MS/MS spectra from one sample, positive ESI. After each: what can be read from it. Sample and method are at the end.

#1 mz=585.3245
big peaks (over 40%): m/z 240.0986 [C10H14N3O4+] 229.1551 [C11H21N2O3+] 70.0656 [C4H8N+]
mid-size peaks (10 to 40%): m/z 258.1086 [C10H16N3O5+] 129.0660 [C5H9N2O2+] 102.0551 [C4H8NO2+] 84.0446 [C4H6NO+] 72.0812 [C4H10N+]
small peaks (up to 10%): m/z 357.1771 [C15H25N4O6+] 339.1663 311.1716 [C14H23N4O4+] 241.0824 [C10H13N2O5+] 229.1769 [C9H21N6O+] 147.0769 [C5H11N2O3+]
Annotation: C26H45N6O9+; most likely C26H44N6O9 as [M+H]+. No structure assigned. Elutes at 236 s.

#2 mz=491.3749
big peaks (over 40%): m/z 491.3792 109.1013 95.0856 81.0701 67.0547
mid-size peaks (10 to 40%): m/z 173.1173 123.1173 121.1009 119.0855 107.0858 93.0700 83.0859 79.0544 69.0703
Annotation: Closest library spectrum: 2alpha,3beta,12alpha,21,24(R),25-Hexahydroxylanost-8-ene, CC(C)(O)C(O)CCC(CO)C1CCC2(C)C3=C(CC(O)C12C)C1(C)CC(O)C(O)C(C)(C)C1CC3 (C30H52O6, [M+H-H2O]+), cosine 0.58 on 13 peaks; too weak to name it. Candidate ion formulas, none certain: C30H51O5+ 0.86; C31H47N4O+ 0.14. Assuming C30H51O5+: main product ions: 173.1173 C9H17O3+, 123.1173 C9H15+, 121.1009 C9H13+, 119.0855 C9H11+, 109.1013 C8H13+, 107.0858 C8H11+, 95.0856 C7H11+, 93.0700 C7H9+, 83.0859 C6H11+, 81.0701 C6H9+, 79.0544 C6H7+, 69.0703 C5H9+, 67.0547 C5H7+. Elutes at 723 s.

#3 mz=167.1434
big peaks (over 40%): m/z 167.1433 [C11H19O+ precursor]
mid-size peaks (10 to 40%): m/z 84.9599
small peaks (up to 10%): m/z 149.1326 [C11H17+] 125.9645 123.1169 [C9H15+] 111.0807 [C7H11O+] 109.1013 [C8H13+] 107.0858 [C8H11+] 102.9705 102.9484 95.0857 [C7H11+] 81.0701 [C6H9+] 71.0495 [C4H7O+] 69.0703 [C5H9+]
Annotation: The ion is C11H19O+. Elutes at 597 s.
Chance of each structure for C11H18O [M+H]+: 12% Nopol, CC1(C)C2CC=C(CCO)C1C2; 9% 2,6,6-Trimethyl-1-cyclohexene-1-acetaldehyde, CC1=C(CC=O)C(C)(C)CCC1; 8% 3-methyl-6-prop-1-en-2-ylcycloheptan-1-one, C=C(C)C1CCC(C)CC(=O)C1; 71% none of these

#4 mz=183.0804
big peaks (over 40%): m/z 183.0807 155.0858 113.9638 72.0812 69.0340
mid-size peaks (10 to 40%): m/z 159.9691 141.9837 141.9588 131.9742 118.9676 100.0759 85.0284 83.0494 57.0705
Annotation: Ion formula probably C13H11O+. This spectrum alone may not be enough to confirm it. Some main peaks are unassigned, so the spectrum may be mixed. Elutes at 380 s.

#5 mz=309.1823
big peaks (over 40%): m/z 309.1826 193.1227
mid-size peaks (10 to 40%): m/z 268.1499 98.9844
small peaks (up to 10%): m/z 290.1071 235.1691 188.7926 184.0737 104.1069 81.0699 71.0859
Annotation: Low-mass fragments fit 104.1069 C5H14NO+, 81.0699 C6H9+, 71.0859 C5H11+. Elutes at 657 s.

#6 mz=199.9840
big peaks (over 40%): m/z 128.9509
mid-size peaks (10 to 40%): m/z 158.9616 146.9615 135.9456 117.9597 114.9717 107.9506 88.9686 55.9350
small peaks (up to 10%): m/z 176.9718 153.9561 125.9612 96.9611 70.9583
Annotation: Likely inorganic or metal-containing ion. Elutes at 453 s.

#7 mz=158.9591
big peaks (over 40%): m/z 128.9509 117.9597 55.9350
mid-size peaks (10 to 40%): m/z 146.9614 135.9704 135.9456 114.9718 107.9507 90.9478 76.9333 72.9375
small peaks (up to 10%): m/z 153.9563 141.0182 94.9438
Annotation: Likely inorganic or metal-containing ion. Elutes at 440 s.

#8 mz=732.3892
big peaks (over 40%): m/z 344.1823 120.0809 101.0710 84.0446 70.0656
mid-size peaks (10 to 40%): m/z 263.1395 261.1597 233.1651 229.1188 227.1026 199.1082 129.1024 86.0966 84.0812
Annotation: Low-mass fragments fit 129.1024 C6H13N2O+, 120.0809 C8H10N+, 101.0710 C4H9N2O+, 86.0966 C5H12N+, 84.0812 C5H10N+, 84.0446 C4H6NO+, 70.0656 C4H8N+. Possible markers: 120.0809 (phenylalanine immonium), 86.0966 (leucine or isoleucine immonium), 84.0812 (lysine or pipecolate immonium). Elutes at 297 s.

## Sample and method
Acquired on: Q Exactive
Extract: methanol-water 1:1
Material: Burger
Method: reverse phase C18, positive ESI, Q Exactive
Title: Burger ingredients common human diet
Tags: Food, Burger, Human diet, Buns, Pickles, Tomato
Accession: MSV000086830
